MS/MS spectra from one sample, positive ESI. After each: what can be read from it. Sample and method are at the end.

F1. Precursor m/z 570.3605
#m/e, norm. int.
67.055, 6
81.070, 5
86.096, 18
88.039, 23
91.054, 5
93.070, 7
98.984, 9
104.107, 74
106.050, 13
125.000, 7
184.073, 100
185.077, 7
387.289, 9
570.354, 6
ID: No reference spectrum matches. No formula scored well. Fragments with one fitting formula: 106.050 C3H8NO3+, 104.107 C5H14NO+, 93.070 C7H9+, 91.054 C7H7+, 88.039 C3H6NO2+, 86.096 C5H12N+, 81.070 C6H9+, 67.055 C5H7+. Eluted at 310 s.

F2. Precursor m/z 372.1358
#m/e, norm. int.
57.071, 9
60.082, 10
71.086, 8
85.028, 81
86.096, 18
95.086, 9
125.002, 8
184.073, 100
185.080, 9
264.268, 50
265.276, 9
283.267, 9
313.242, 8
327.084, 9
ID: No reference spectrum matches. No formula scored well. Fragments with one fitting formula: 95.086 C7H11+, 86.096 C5H12N+, 85.028 C4H5O2+, 71.086 C5H11+, 60.082 C3H10N+, 57.071 C4H9+. Eluted at 315 s.

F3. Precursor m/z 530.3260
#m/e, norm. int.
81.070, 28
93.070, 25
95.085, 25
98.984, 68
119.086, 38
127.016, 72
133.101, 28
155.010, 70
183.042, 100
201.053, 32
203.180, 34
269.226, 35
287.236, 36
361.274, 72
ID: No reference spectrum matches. Formula candidates: C27H49NO7P+, score 0.30. Fragments with one fitting formula: 133.101 C10H13+, 119.086 C9H11+, 95.085 C7H11+, 93.070 C7H9+, 81.070 C6H9+. Eluted at 348 s.

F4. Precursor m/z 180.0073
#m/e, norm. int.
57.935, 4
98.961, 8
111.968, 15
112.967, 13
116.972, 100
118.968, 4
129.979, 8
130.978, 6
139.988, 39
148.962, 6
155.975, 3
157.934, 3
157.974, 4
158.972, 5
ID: Reads as inorganic or metal-containing ion. Estimated probability 0.80. Eluted at 467 s.

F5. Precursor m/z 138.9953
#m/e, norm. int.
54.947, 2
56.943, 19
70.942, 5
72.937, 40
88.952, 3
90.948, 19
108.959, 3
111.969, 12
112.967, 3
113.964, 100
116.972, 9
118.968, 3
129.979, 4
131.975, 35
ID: Reads as inorganic or metal-containing ion. Estimated probability 0.80. Eluted at 483 s.

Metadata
Organism or sample type: Mus musculus
Mass spectrometer: Q-Exactive
Preparation in this study: Small molecules extracted from mouse lung tissue; positive mode LC-MS/MS on a Q-Exactive.
Study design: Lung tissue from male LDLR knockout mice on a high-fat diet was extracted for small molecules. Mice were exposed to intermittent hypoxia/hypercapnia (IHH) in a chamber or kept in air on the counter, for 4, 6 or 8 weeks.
This injection: setting: In chamber; latitude and longitude as deposited: 32.84 N, 117.26 W; method: positive mode LC-MS/MS, Q-Exactive; medium: high-fat diet; genotype: LDLR knockout; material: lung tissue; time: 6 weeks; treatment: intermittent hypoxia/hypercapnia (IHH)
Study: Mouse Lung Tissue Extract
